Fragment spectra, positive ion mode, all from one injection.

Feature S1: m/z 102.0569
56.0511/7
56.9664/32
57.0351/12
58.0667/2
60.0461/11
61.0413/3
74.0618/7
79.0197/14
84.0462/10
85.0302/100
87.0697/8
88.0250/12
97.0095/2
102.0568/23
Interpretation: Mass differences fit NH3 to 85.0302, H2O to 84.0462, C2H2O to 60.0461, CH3NO to 57.0351. Formula: undetermined. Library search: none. RT = 309 s

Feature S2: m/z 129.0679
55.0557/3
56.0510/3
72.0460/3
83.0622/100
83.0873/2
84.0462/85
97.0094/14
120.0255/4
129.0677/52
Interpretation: Mass differences fit CH3NO to 84.0462, CH2O2 to 83.0622. Formula: undetermined. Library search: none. RT = 313 s

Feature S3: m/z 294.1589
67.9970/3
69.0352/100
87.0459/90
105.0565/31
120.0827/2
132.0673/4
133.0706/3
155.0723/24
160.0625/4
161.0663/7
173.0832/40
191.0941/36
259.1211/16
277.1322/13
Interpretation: Mass differences fit NH3 to 277.1322. Small ions: 173.0832 C9H9N4+. Formula: undetermined. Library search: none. RT = 337 s

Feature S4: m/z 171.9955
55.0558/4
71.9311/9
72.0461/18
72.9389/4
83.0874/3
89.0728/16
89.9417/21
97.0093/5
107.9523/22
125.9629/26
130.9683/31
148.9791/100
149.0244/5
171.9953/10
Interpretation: Reads as inorganic or metal-containing ion. Confidence 0.80. RT = 347 s

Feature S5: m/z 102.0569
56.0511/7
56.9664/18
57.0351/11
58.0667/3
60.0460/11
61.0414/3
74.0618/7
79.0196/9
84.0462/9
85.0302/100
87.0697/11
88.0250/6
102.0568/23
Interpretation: Mass differences fit NH3 to 85.0302, C2H2O to 60.0460, CH3NO to 57.0351. Formula: undetermined. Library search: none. RT = 346 s

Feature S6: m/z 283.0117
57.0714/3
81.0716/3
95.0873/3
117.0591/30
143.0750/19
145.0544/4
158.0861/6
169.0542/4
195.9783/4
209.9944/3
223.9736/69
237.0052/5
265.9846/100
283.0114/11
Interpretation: Reads as metal adduct ion. Confidence 0.54. RT = 318 s

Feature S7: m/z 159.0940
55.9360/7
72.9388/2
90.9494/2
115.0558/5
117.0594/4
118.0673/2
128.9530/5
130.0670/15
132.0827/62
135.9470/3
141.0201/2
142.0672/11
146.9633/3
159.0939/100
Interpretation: Mass differences fit NH3 to 142.0672, HCN to 132.0827. Formula: undetermined. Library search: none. RT = 297 s

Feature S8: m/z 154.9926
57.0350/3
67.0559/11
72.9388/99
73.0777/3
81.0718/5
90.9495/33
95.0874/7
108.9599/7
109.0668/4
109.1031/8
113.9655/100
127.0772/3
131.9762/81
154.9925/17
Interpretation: Reads as inorganic or metal-containing ion. Confidence 0.80. RT = 330 s

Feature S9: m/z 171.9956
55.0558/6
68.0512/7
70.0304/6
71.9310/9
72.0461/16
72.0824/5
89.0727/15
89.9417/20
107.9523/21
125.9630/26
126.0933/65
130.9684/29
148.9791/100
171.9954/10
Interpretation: Reads as inorganic or metal-containing ion. This scan alone may not settle the call. Confidence 0.78. RT = 311 s

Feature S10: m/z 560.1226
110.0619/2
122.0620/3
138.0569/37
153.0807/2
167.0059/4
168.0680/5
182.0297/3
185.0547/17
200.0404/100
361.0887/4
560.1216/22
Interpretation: Formula: undetermined. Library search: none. RT = 312 s

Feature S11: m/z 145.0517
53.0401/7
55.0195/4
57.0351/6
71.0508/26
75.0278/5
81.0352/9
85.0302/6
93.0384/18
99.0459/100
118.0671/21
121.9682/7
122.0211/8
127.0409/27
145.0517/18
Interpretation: Mass differences fit H2O to 127.0409, CH2O2 to 99.0459, C2H2O3 to 71.0508. Formula: undetermined. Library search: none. RT = 298 s

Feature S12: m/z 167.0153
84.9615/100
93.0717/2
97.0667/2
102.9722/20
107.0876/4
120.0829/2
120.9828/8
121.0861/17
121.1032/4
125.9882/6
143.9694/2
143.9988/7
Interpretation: Probably not a sample metabolite as such: iron adduct ion, FeC7H11O+. Confidence 0.82. RT = 346 s

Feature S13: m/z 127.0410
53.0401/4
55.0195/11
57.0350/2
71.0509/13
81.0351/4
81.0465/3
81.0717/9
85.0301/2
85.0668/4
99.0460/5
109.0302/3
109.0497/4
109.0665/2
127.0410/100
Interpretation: Mass differences fit H2O to 109.0302, CO to 99.0460, CH2O2 to 81.0351, C2H2O3 to 53.0401. Formula: undetermined. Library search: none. RT = 299 s

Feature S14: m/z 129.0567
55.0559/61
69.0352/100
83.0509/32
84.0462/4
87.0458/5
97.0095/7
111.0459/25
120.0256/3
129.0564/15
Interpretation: Mass differences fit H2O to 111.0459, CH2O2 to 83.0509, C2H4O2 to 69.0352, C2H2O3 to 55.0559. Formula: undetermined. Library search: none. RT = 302 s

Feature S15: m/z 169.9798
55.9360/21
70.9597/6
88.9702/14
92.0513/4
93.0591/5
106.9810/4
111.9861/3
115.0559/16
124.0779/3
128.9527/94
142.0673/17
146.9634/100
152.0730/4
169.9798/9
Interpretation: Reads as inorganic or metal-containing ion. Confidence 0.80. RT = 299 s

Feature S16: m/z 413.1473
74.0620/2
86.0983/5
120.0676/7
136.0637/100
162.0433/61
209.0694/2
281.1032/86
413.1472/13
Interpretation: Reads as metal adduct ion. Confidence 0.58. RT = 295 s

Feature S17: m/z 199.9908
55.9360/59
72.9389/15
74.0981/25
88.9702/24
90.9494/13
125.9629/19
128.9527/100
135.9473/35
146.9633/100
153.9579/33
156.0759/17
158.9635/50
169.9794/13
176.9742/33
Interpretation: Reads as inorganic or metal-containing ion. Confidence 0.80. RT = 318 s

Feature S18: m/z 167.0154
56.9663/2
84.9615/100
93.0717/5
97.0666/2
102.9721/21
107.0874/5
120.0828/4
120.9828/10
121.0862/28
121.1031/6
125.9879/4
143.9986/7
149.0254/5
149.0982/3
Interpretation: Probably not a sample metabolite as such: iron adduct ion, FeC7H11O+. Confidence 0.82. RT = 321 s

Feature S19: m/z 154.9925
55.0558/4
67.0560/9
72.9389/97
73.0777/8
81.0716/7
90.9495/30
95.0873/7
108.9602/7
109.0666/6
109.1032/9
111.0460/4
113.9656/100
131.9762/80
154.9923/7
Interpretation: Reads as inorganic or metal-containing ion. Confidence 0.80. RT = 300 s

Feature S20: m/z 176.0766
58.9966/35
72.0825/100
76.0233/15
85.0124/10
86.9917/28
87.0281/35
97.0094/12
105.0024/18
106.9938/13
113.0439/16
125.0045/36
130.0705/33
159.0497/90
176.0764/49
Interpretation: Mass differences fit NH3 to 159.0497, CH2O2 to 130.0705, C3H9NO2 to 85.0124. Formula: undetermined. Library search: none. RT = 294 s

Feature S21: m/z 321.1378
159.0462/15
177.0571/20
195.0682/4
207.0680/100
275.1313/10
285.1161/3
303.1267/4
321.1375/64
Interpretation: Formula: undetermined. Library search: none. RT = 339 s

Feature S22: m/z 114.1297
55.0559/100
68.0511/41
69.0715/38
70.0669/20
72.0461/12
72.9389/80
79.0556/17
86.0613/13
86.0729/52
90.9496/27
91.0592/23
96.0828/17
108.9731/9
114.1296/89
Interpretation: Mass differences fit C2H7N to 69.0715, C3H9N to 55.0559. Formula: undetermined. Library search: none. RT = 311 s

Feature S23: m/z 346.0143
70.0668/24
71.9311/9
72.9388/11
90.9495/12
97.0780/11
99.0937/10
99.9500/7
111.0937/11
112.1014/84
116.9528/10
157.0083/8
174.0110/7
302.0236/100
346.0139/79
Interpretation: Probably not a sample metabolite as such: calcium adduct ion, CaC15H13NO4Cl+. Confidence 0.61. RT = 341 s

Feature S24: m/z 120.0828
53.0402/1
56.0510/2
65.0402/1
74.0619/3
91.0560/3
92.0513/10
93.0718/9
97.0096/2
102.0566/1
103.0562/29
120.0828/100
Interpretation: Mass differences fit NH3 to 103.0562, HCN to 93.0718, C2H4 to 92.0513. Formula: undetermined. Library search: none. RT = 295 s

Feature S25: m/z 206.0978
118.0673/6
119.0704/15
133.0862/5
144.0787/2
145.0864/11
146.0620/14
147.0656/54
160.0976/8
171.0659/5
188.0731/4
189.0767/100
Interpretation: Small ions: 145.0864 C7H13O3+, 133.0862 C6H13O3+. Formula: undetermined. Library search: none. RT = 296 s

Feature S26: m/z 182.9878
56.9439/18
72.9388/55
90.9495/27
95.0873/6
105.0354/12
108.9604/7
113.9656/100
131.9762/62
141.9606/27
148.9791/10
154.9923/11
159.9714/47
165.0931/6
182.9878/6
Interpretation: Reads as inorganic or metal-containing ion. Confidence 0.80. RT = 316 s

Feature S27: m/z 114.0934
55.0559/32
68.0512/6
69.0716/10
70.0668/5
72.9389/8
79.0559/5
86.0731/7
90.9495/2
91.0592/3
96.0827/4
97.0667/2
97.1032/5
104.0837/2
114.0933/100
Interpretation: Mass differences fit H2O to 96.0827, H2O + NH3 to 79.0559, CH3NO to 69.0716, C2H6O to 68.0512. Formula: undetermined. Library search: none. RT = 310 s

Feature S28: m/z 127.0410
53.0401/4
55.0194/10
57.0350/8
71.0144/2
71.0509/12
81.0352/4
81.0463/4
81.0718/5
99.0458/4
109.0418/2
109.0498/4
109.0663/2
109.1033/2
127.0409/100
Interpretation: Mass differences fit CO to 99.0458, CH2O2 to 81.0352, C2H2O3 to 53.0401. Formula: undetermined. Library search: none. RT = 342 s

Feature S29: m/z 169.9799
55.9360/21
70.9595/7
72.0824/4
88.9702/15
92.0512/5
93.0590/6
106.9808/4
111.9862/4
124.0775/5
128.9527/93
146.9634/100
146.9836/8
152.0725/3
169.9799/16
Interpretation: Reads as inorganic or metal-containing ion. Confidence 0.80. RT = 319 s

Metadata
Species: Homo sapiens
Study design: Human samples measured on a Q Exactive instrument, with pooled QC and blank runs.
Run details: method: Q Exactive
Project: data grenoble-08-06-2020-blabla
